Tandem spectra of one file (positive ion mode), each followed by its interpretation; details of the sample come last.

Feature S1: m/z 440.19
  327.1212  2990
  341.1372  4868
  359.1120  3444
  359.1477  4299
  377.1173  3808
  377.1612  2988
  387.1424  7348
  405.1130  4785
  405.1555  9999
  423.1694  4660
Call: Unassigned. Retention 4.7 min.

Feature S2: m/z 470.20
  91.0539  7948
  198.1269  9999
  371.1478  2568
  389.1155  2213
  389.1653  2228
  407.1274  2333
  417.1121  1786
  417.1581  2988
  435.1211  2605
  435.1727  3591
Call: Low-mass fragments fit 91.0539 C7H7+. Often a marker: 91.0539 (benzyl or tropylium); isomers are possible. Retention 4.6 min.

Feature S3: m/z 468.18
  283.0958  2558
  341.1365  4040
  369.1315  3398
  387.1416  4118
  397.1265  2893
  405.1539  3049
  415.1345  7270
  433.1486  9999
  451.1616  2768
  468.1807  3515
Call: Unassigned. Retention 4.4 min.

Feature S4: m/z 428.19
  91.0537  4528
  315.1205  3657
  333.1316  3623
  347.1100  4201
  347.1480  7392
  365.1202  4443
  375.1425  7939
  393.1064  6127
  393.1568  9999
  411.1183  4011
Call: Low-mass fragments fit 91.0537 C7H7+. Often a marker: 91.0537 (benzyl or tropylium); isomers are possible. Retention 4.6 min.

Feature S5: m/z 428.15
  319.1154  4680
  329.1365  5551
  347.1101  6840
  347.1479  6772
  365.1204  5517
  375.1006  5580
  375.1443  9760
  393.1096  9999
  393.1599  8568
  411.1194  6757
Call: Reads as metal adduct ion. Estimated probability 0.69. Retention 4.2 min.

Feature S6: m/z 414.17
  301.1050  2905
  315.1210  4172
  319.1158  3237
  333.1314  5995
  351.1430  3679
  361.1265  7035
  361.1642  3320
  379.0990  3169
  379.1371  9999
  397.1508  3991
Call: Reads as metal adduct ion. This scan alone may not settle the call. Estimated probability 0.62. Retention 4.2 min.

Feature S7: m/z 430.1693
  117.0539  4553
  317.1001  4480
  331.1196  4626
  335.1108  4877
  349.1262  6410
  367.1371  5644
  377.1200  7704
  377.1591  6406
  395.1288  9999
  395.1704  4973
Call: Low-mass fragments fit 117.0539 C5H9O3+. Retention 4.5 min.

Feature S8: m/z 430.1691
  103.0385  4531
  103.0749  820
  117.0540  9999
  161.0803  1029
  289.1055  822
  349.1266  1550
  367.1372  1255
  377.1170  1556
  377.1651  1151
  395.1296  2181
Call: Low-mass fragments fit 161.0803 C7H13O4+, 117.0540 C5H9O3+, 103.0749 C5H11O2+, 103.0385 C4H7O3+. Retention 4.4 min.

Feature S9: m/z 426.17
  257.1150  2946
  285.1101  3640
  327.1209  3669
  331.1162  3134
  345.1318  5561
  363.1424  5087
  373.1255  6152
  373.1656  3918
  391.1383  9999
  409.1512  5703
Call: No annotation. Retention 4.2 min.

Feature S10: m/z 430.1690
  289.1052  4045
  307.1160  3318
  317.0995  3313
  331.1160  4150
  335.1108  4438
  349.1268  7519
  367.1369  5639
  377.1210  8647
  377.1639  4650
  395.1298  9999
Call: Unknown. Retention 4.3 min.

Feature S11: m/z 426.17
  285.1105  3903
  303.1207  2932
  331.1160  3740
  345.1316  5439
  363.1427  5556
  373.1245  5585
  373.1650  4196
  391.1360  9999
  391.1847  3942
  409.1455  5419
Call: No confident match or formula. Retention 4.7 min.

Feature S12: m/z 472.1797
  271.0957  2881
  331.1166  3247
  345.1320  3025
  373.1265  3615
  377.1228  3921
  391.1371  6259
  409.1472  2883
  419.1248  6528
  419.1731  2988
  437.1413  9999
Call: No annotation. Retention 4.4 min.

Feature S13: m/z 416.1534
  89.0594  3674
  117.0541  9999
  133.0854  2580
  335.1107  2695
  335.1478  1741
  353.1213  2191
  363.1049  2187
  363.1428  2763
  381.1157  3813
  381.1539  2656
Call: Low-mass fragments fit 133.0854 C6H13O3+, 117.0541 C5H9O3+, 89.0594 C4H9O2+. Often a marker: 133.0854 (polyethylene glycol unit), 89.0594 (polyethylene glycol unit); isomers are possible. Retention 4.3 min.

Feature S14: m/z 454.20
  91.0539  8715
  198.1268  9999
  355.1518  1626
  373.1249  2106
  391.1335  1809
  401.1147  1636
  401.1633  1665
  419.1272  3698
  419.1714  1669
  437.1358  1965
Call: Low-mass fragments fit 91.0539 C7H7+. Often a marker: 91.0539 (benzyl or tropylium); isomers are possible. Retention 4.6 min.

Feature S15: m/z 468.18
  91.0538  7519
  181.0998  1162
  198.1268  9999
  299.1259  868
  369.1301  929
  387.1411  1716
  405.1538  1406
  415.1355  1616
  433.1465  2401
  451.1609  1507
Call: Low-mass fragments fit 91.0538 C7H7+. Often a marker: 91.0538 (benzyl or tropylium); isomers are possible. Retention 4.6 min.

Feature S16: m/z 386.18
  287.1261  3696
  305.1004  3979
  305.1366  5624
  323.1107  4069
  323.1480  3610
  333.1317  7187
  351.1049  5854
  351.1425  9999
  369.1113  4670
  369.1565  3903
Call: No annotation. Retention 4.4 min.

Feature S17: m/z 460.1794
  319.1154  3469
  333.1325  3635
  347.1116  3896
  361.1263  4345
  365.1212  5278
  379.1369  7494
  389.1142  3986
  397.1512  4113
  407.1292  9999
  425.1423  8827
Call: No confident match or formula. Retention 4.4 min.

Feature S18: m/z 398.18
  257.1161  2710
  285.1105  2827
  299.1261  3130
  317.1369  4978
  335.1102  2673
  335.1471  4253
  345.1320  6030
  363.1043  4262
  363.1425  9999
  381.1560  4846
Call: Unassigned. Retention 4.5 min.

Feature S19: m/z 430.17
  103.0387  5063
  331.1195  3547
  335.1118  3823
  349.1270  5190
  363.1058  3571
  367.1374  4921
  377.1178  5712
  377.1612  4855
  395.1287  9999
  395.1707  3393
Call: Low-mass fragments fit 103.0387 C4H7O3+. Retention 4.6 min.

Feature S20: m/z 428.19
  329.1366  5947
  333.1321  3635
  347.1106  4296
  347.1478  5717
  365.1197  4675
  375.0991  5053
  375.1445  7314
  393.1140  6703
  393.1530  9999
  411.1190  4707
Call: Unknown. Retention 4.4 min.

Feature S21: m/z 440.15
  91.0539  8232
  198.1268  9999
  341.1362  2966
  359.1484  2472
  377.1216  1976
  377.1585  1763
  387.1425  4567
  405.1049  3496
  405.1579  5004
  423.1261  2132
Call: Low-mass fragments fit 91.0539 C7H7+. Often a marker: 91.0539 (benzyl or tropylium); isomers are possible. Retention 4.6 min.

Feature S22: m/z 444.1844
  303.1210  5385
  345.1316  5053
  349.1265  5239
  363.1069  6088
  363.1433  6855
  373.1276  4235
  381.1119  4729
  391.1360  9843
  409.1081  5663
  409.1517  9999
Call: No confident match or formula. Retention 4.4 min.

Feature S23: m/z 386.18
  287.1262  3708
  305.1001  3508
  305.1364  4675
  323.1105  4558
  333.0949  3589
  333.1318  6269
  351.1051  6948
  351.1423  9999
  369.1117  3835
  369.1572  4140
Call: Unassigned. Retention 4.3 min.

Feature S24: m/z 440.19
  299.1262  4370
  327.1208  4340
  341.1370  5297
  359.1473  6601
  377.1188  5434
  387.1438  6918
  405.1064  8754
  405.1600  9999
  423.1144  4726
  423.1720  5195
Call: Unknown. Retention 4.4 min.

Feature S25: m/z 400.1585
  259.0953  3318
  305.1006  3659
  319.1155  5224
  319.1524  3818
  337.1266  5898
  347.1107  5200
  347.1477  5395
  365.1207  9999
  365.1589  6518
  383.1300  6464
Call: Not annotated. Retention 4.3 min.

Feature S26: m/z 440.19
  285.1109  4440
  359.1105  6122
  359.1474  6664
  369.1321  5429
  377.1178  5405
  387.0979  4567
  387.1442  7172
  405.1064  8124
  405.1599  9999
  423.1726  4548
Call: Not annotated. Retention 4.3 min.

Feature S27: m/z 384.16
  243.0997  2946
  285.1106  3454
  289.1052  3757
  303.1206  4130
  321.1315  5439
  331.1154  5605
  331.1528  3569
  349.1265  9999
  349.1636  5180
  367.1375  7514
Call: Unknown. Retention 4.3 min.

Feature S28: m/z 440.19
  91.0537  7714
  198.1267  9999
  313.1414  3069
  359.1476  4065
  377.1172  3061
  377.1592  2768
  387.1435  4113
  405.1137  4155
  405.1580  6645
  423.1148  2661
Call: Low-mass fragments fit 91.0537 C7H7+. Often a marker: 91.0537 (benzyl or tropylium); isomers are possible. Retention 4.6 min.

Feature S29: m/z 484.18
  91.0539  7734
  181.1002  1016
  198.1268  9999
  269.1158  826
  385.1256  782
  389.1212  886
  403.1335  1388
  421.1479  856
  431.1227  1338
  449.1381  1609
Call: Low-mass fragments fit 91.0539 C7H7+. Often a marker: 91.0539 (benzyl or tropylium); isomers are possible. Retention 4.7 min.

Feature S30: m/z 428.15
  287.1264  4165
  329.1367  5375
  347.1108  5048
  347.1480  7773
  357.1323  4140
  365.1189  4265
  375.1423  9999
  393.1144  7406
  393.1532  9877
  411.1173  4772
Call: Not annotated. Retention 4.4 min.

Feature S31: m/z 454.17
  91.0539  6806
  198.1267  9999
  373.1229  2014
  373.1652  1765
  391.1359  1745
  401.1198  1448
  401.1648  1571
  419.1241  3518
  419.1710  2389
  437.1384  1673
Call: Low-mass fragments fit 91.0539 C7H7+. Often a marker: 91.0539 (benzyl or tropylium); isomers are possible. Retention 4.6 min.

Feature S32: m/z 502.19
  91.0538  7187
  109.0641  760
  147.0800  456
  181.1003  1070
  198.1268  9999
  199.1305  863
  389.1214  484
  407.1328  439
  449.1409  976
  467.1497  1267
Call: Low-mass fragments fit 109.0641 C7H9O+, 91.0538 C7H7+. Often a marker: 91.0538 (benzyl or tropylium); isomers are possible. Retention 4.6 min.

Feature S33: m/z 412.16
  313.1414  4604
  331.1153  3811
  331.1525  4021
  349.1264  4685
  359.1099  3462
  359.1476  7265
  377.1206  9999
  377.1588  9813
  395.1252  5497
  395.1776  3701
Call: No confident match or formula. Retention 4.7 min.

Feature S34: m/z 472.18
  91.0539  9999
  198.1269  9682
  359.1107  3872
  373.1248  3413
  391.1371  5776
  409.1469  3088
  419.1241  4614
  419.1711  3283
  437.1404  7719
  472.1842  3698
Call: Low-mass fragments fit 91.0539 C7H7+. Often a marker: 91.0539 (benzyl or tropylium); isomers are possible. Retention 4.6 min.

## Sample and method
Source given for the study: environmental samples
Instrument: Q Exactive
Setting: Amazon rain-forest soil
Method: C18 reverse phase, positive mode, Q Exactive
Material: soil dissolved organic matter
Extract: solid phase extraction (PPL), methanol
Study: Soil DOM
